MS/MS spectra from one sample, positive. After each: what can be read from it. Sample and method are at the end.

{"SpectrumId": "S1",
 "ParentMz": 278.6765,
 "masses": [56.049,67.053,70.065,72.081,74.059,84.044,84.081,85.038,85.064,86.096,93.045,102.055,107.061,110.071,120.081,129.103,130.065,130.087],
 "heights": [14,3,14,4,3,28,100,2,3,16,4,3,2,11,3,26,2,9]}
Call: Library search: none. No confident formula. By mass alone: 70.065 C4H8N+, 56.049 C3H6N+. It comes off at 5.2 min.

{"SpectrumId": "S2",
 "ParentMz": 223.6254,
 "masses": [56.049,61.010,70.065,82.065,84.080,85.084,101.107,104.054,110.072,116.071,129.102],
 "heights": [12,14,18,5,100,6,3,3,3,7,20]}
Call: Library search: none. No confident formula. It comes off at 5.3 min.

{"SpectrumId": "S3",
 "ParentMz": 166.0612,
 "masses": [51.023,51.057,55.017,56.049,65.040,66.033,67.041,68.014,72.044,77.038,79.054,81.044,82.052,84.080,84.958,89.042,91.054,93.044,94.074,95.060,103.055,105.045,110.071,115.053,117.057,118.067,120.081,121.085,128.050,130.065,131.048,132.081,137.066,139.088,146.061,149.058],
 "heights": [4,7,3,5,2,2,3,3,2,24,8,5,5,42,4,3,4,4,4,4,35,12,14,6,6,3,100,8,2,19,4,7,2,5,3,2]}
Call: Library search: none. No confident formula. By mass alone: 130.065 C9H8N+, 110.071 C5H8N3+, 105.045 C6H5N2+, 103.055 C8H7+, 84.080 C5H10N+, 77.038 C6H5+. Often a marker: 130.065 (indole methylene), 84.080 (lysine or pipecolate immonium); isomers are possible. It comes off at 5.3 min.

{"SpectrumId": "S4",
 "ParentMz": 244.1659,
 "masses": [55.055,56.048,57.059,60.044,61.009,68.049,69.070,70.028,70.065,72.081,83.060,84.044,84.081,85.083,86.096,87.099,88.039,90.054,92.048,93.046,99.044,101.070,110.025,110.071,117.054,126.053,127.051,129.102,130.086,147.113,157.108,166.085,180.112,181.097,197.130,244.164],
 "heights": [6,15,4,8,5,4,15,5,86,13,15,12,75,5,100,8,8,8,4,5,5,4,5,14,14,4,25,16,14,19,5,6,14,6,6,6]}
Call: C11H22N3O3+; most likely C11H21N3O3 as [M+H]+. No structure assigned. It comes off at 5.3 min.
Peaks:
55.055 C4H7+
60.044 C2H6NO+
68.049 C4H6N+
69.070 C5H9+
70.028 C3H4NO+
70.065 C4H8N+
72.081 C4H10N+
83.060 C4H7N2+
84.044 C4H6NO+
84.081 C5H10N+
86.096 C5H12N+
88.039 C3H6NO2+
90.054 C3H8NO2+
93.046 C5H5N2+
99.044 C5H7O2+
110.025 C5H4NO2+
110.071 C5H8N3+
117.054 C5H9O3+
127.051 C5H7N2O2+
129.102 C6H13N2O+
130.086 C6H12NO2+
147.113 C6H15N2O2+ (C5H7NO lost)
180.112 C9H14N3O+ (C2H8O2 lost)
181.097 C9H13N2O2+ (C2H9NO lost)
244.164 precursor

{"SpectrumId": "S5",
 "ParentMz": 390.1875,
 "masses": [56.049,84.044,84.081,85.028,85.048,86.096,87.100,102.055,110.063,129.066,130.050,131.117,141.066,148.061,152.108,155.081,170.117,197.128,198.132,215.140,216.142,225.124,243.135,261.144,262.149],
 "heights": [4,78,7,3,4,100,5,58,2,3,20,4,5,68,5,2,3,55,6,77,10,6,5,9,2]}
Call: [M+H]+ of C16H27N3O8; a weak lead is Glu-Leu-Glu, CC(C)CC(NC(=O)C(N)CCC(=O)O)C(=O)NC(CCC(=O)O)C(=O)O or something close to it. It comes off at 5.2 min.
Chance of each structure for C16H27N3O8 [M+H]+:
Glu-Leu-Glu, CC(C)CC(NC(=O)C(N)CCC(=O)O)C(=O)NC(CCC(=O)O)C(=O)O 63%
Glu-Ile-Glu, CCC(C)C(NC(=O)C(N)CCC(=O)O)C(=O)NC(CCC(=O)O)C(=O)O 4%
not listed 33%
Peaks:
56.049 C3H6N+
84.044 C4H6NO+
84.081 C5H10N+
86.096 C5H12N+
102.055 C4H8NO2+
130.050 C5H8NO3+
141.066 C6H9N2O2+
148.061 C5H10NO4+
152.108 C9H14NO+
197.128 C10H17N2O2+
215.140 C10H19N2O3+
225.124 C11H17N2O3+
243.135 C11H19N2O4+
261.144 C11H21N2O5+

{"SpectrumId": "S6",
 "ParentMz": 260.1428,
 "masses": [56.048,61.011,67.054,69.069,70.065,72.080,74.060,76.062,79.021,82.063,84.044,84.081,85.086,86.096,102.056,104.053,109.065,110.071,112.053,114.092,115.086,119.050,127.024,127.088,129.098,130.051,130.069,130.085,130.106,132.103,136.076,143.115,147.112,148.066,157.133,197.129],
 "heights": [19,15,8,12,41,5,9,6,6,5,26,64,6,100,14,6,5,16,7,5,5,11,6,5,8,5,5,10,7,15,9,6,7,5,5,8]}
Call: Tentative composition C11H22N3O2S+. A better scan would help confirm this. It comes off at 5.3 min.
Peaks:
61.011 C2H5S+
67.054 C5H7+
69.069 C5H9+
70.065 C4H8N+
72.080 C4H10N+
74.060 C3H8NO+
79.021 C2H7OS+
84.044 C4H6NO+
84.081 C5H10N+
86.096 C5H12N+
104.053 C4H10NS+
109.065 C7H9O+
110.071 C5H8N3+
115.086 C5H11N2O+
119.050 C8H7O+
127.088 C6H11N2O+
130.069 C6H12NS+
132.103 C6H14NO2+
136.076 C8H10NO+
147.112 C6H15N2O2+
157.133 C8H17N2O+
197.129 C10H17N2O2+ (CH5NS lost)

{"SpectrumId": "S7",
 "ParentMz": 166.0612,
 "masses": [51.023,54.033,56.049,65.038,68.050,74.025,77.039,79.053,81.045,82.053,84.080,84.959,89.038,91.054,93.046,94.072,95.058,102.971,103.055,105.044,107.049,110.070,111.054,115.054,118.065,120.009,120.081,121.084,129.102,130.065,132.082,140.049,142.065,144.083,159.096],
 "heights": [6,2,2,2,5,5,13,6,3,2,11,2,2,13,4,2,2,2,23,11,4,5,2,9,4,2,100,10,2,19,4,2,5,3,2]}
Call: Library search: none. No confident formula. By mass alone: 142.065 C10H8N+, 130.065 C9H8N+, 115.054 C9H7+, 105.044 C6H5N2+, 91.054 C7H7+, 77.039 C6H5+, 51.023 C4H3+. Often a marker: 130.065 (indole methylene); isomers are possible. It comes off at 5.3 min.

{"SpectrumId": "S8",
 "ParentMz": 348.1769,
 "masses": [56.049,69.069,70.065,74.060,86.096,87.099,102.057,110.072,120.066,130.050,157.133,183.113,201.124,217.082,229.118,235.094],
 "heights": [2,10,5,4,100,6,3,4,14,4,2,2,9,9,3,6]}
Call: [M+H]+ of C14H25N3O7; a weak lead is Ile-Asp-Thr, CCC(C)C(N)C(=O)NC(CC(=O)O)C(=O)NC(C(=O)O)C(C)O or something close to it. It comes off at 5.2 min.
Chance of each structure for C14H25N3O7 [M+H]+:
Ile-Asp-Thr, CCC(C)C(N)C(=O)NC(CC(=O)O)C(=O)NC(C(=O)O)C(C)O 35%
Leu-Asp-Thr, CC(C)CC(N)C(=O)NC(CC(=O)O)C(=O)NC(C(=O)O)C(C)O 5%
not listed 60%
Peaks:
69.069 C5H9+
70.065 C4H8N+
86.096 C5H12N+
120.066 C4H10NO3+
130.050 C5H8NO3+
201.124 C9H17N2O3+
217.082 C8H13N2O5+

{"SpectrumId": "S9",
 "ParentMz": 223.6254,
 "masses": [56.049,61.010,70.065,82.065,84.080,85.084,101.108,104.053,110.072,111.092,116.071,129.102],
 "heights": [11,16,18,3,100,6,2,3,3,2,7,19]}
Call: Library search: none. No confident formula. It comes off at 5.3 min.

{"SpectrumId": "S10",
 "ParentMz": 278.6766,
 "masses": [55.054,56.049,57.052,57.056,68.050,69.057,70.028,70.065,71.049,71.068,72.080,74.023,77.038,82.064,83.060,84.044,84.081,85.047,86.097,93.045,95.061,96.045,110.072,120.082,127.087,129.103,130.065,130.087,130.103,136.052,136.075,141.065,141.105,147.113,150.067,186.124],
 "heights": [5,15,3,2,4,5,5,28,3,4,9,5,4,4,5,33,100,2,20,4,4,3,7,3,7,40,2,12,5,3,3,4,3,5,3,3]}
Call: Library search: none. No confident formula. By mass alone: 72.080 C4H10N+, 70.065 C4H8N+, 56.049 C3H6N+, 55.054 C4H7+. Often a marker: 70.065 (proline immonium); isomers are possible. It comes off at 5.2 min.

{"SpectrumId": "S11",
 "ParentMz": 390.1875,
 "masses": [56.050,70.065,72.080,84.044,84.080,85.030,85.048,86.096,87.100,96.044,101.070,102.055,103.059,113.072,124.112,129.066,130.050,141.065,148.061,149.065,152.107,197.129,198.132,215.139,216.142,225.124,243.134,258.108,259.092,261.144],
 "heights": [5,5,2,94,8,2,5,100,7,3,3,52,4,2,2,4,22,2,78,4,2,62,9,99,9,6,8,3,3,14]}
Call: [M+H]+ of C16H27N3O8; a weak lead is Glu-Leu-Glu, CC(C)CC(NC(=O)C(N)CCC(=O)O)C(=O)NC(CCC(=O)O)C(=O)O or something close to it. It comes off at 5.2 min.
Chance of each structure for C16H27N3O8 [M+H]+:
Glu-Leu-Glu, CC(C)CC(NC(=O)C(N)CCC(=O)O)C(=O)NC(CCC(=O)O)C(=O)O 63%
Glu-Ile-Glu, CCC(C)C(NC(=O)C(N)CCC(=O)O)C(=O)NC(CCC(=O)O)C(=O)O 4%
not listed 33%
Peaks:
56.050 C3H6N+
70.065 C4H8N+
84.044 C4H6NO+
84.080 C5H10N+
86.096 C5H12N+
102.055 C4H8NO2+
130.050 C5H8NO3+
148.061 C5H10NO4+
197.129 C10H17N2O2+
215.139 C10H19N2O3+
225.124 C11H17N2O3+
243.134 C11H19N2O4+
261.144 C11H21N2O5+

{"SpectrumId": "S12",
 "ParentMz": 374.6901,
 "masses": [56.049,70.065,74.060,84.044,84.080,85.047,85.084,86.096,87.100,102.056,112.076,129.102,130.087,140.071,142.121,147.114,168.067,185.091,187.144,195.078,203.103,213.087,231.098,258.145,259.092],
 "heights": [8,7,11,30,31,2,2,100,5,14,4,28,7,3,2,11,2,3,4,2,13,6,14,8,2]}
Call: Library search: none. No confident formula. By mass alone: 130.087 C6H12NO2+, 129.102 C6H13N2O+, 86.096 C5H12N+, 84.080 C5H10N+, 84.044 C4H6NO+, 74.060 C3H8NO+, 70.065 C4H8N+, 56.049 C3H6N+. Often a marker: 86.096 (leucine or isoleucine immonium), 84.080 (lysine or pipecolate immonium), 84.044 (glutamate or glutamine fragment); isomers are possible. It comes off at 5.3 min.

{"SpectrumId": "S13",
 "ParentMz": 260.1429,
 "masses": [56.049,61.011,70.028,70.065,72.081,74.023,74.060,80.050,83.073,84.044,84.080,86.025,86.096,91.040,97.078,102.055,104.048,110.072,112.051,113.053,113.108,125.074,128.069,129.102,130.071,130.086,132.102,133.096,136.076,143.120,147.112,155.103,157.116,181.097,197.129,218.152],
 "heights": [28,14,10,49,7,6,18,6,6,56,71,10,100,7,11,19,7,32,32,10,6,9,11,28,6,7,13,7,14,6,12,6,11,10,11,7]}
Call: Tentative composition C11H22N3O2S+. A better scan would help confirm this. It comes off at 5.3 min.
Peaks:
56.049 C3H6N+
61.011 C2H5S+
70.065 C4H8N+
72.081 C4H10N+
74.023 C2H4NO2+
74.060 C3H8NO+
80.050 C5H6N+
84.044 C4H6NO+
84.080 C5H10N+
86.096 C5H12N+
102.055 C4H8NO2+
110.072 C5H8N3+
112.051 C4H6N3O+
129.102 C6H13N2O+
130.086 C6H12NO2+
132.102 C6H14NO2+
136.076 C8H10NO+
181.097 C9H13N2O2+ (C2H9NS lost)
197.129 C10H17N2O2+ (CH5NS lost)

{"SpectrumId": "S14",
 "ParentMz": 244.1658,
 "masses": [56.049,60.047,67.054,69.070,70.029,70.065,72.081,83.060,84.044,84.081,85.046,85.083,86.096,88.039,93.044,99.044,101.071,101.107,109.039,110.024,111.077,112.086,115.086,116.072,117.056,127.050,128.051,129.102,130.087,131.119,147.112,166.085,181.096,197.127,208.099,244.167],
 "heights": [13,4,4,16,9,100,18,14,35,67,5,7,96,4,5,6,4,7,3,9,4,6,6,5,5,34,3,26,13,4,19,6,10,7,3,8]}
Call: C11H22N3O3+; most likely C11H21N3O3 as [M+H]+. No structure assigned. It comes off at 5.3 min.
Peaks:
56.049 C3H6N+
69.070 C5H9+
70.029 C3H4NO+
70.065 C4H8N+
72.081 C4H10N+
83.060 C4H7N2+
84.044 C4H6NO+
84.081 C5H10N+
86.096 C5H12N+
93.044 C5H5N2+
99.044 C5H7O2+
101.107 C5H13N2+
110.024 C5H4NO2+
115.086 C5H11N2O+
117.056 C5H9O3+
127.050 C5H7N2O2+
129.102 C6H13N2O+
130.087 C6H12NO2+
147.112 C6H15N2O2+ (C5H7NO lost)
181.096 C9H13N2O2+ (C2H9NO lost)
244.167 precursor

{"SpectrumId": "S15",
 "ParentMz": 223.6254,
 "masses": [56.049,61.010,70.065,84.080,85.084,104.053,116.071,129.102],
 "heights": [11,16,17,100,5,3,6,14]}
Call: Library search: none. No confident formula. It comes off at 5.2 min.

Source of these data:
Source: Pseudomonas aeruginosa
Acquired on: timsTOF Pro
Material: bacterial cell pellet
Strain: isolate CH2682
Medium: LB medium
Time: grown to OD600 about 2
Extract: methanol
Method: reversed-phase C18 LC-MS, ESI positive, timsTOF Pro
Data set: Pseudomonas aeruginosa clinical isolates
